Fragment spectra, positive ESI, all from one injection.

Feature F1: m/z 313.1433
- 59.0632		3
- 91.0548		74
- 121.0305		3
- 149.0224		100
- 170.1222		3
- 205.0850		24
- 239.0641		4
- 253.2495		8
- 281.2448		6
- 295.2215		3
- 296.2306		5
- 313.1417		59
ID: Tentative formulas, best first: C19H21O4+ (score 0.85, explains 48%). Top candidate: [M+H]+ of C19H20O4. Assuming C19H21O4+: fragments: 205.0850 C12H13O3+, 149.0224 C8H5O3+, 91.0548 C7H7+. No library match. RT = 186 s

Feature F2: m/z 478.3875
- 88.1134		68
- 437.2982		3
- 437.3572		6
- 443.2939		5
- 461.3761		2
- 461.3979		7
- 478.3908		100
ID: Ion formula probably C29H52NO4+. A better scan would help confirm this. RT = 179 s

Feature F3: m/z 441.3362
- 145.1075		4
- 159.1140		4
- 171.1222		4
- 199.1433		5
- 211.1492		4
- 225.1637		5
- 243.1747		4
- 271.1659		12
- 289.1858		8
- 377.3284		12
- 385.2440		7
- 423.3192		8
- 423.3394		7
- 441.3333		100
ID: Ion formula probably C29H45O3+. RT = 179 s

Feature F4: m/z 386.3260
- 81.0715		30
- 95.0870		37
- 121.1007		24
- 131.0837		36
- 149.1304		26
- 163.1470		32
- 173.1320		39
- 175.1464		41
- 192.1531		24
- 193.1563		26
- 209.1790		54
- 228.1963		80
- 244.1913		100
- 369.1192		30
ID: Ion formula probably C22H44NO4+. A better scan would help confirm this. RT = 181 s

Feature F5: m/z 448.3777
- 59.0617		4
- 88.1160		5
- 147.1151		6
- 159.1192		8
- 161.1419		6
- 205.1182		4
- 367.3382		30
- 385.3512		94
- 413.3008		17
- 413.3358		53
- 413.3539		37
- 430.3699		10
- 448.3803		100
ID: The ion is C28H50NO3+. A better scan would help confirm this. RT = 184 s

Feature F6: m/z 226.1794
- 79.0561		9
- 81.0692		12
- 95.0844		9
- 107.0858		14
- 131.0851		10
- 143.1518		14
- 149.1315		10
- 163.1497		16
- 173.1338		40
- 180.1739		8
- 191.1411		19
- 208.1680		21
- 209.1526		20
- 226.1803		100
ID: The ion is C13H24NO2+. A better scan would help confirm this. RT = 181 s

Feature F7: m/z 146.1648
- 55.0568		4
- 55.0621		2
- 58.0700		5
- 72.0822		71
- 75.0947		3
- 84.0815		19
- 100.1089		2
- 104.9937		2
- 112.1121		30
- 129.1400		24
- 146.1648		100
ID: Ion formula probably C7H20N3+. A better scan would help confirm this. RT = 180 s

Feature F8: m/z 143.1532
- 59.0633		9
- 60.0450		2
- 83.0036		1
- 84.0813		6 C5H10N+ loss of C3H9N
- 101.1076		12 C5H13N2+ loss of C3H6
- 102.0905		4
- 125.0310		1
- 125.1082		1
- 143.1540		100 C8H19N2+ (precursor)
ID: Likely formula C8H18N2 ([M+H]+, ion C8H19N2+). Likely class: Organonitrogen compounds. RT = 186 s.
Structure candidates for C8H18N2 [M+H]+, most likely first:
N,N'-di(propan-2-yl)ethene-1,2-diamine, CC(C)NC=CNC(C)C: 6%
N,N'-di(propan-2-yl)ethanimidamide, CC(=NC(C)C)NC(C)C: 6%
something else: 88%

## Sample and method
Sample origin: Homo sapiens
Study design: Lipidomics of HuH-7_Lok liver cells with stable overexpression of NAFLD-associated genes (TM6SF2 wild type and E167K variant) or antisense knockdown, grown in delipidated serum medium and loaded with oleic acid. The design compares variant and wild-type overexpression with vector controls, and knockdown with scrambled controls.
This injection: genotype: TM6SF2 E167K overexpression; time: 24 hours; medium: delipidated serum DMEM; method: positive mode QTOF; strain: HuH-7_Lok; dose: 200 uM; material: cells; treatment: BSA-oleic acid
Study: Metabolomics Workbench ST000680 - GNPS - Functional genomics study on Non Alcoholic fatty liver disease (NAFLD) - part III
